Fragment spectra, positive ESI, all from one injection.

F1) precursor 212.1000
(212.1026 100) C9H14N3O3+ precursor
(70.0654 92) C4H8N+
(86.0601 50) C4H8NO+
(194.0939 32)
(111.0439 26) C6H7O2+
(114.0549 26) C5H8NO2+
(98.0600 22) C5H8NO+
(152.0706 17) C8H10NO2+
(164.0817 14) C8H10N3O+
(114.0662 12) C4H8N3O+
(170.9432 10)
(124.0868 9) C6H10N3+
(83.0493 9) C5H7O+
(166.0858 8)
Which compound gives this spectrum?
C9H14N3O3+; most likely C9H13N3O3 as [M+H]+. No structure assigned. Confidence 0.76. It comes off at 1.0 min.

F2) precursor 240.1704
(222.1600 100) C12H20N3O+
(125.0708 34) C6H9N2O+
(130.0497 31)
(240.1711 30) C12H22N3O2+ precursor
(81.0448 19) C4H5N2+
(137.0596 18) C8H9O2+
(180.0651 18)
(124.0868 17) C6H10N3+
(107.0603 17) C6H7N2+
(105.0334 16) C7H5O+
(142.0975 16) C6H12N3O+
(95.0490 14) C6H7O+
(84.0443 10) C4H6NO+
(194.0928 9)
What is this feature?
Tentatively CCCCCC(=O)NC(CO)Cc1cnc[nH]1 (C12H21N3O2, [M+H]+). Confidence 0.57. It comes off at 1.1 min.
Chance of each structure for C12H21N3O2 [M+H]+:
57% CCCCCC(=O)NC(CO)Cc1cnc[nH]1
5% CC(C)CCC(=O)NC(C=O)CC1=CNCN1
38% something else

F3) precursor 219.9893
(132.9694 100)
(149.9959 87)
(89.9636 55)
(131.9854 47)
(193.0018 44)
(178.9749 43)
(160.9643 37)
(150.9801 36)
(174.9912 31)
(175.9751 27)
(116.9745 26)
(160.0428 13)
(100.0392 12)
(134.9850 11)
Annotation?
Likely iron adduct ion: FeC3H8N4O4+. Confidence 0.90. It comes off at 1.1 min.

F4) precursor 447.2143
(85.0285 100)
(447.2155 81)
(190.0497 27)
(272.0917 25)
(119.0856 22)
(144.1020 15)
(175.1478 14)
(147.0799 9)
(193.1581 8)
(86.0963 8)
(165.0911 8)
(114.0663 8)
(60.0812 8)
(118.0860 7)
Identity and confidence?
By mass alone: 144.1020 C7H14NO2+, 119.0856 C9H11+, 118.0860 C5H12NO2+, 86.0963 C5H12N+, 85.0285 C4H5O2+, 60.0812 C3H10N+. It comes off at 1.2 min.

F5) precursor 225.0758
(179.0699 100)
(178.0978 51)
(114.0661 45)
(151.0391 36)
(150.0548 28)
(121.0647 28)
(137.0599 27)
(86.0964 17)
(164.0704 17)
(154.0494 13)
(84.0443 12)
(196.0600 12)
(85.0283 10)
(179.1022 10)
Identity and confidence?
Neutral losses: CH2O2 to 179.0699. By mass alone: 121.0647 C8H9O+, 114.0661 C4H8N3O+, 85.0283 C4H5O2+, 84.0443 C4H6NO+. It comes off at 1.2 min.

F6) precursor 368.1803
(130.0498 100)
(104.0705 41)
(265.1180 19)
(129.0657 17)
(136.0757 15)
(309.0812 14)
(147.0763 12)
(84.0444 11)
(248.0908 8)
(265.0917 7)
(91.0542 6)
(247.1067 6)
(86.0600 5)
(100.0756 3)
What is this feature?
By mass alone: 147.0763 C5H11N2O3+, 136.0757 C8H10NO+, 130.0498 C5H8NO3+, 129.0657 C5H9N2O2+, 104.0705 C4H10NO2+, 91.0542 C7H7+, 84.0444 C4H6NO+. Ranked ion formulas (unconfirmed): C17H26N3O6+ 0.10. It comes off at 1.5 min.

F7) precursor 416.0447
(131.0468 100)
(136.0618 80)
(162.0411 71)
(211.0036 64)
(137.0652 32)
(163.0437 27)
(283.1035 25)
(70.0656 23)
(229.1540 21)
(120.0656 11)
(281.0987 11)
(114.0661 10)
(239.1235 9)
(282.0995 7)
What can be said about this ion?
By mass alone: 120.0656 C4H10NO3+, 114.0661 C4H8N3O+, 70.0656 C4H8N+. It comes off at 1.8 min.

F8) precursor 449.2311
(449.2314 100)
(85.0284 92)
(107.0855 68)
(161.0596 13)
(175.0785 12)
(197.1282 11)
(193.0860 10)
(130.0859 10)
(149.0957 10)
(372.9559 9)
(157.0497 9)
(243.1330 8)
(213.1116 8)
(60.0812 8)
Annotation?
By mass alone: 107.0855 C8H11+, 85.0284 C4H5O2+, 60.0812 C3H10N+. Ranked ion formulas (unconfirmed): C20H37N2O7S+ 0.33. It comes off at 1.8 min.

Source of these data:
Sample origin: Homo sapiens
Instrument: Q Exactive
Preparation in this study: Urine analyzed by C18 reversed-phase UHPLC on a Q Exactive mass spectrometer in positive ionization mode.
Run details: material: urine; method: C18 RP-UHPLC positive mode, Q Exactive; clinical group: healthy
Study: SEED Grants - - Urine
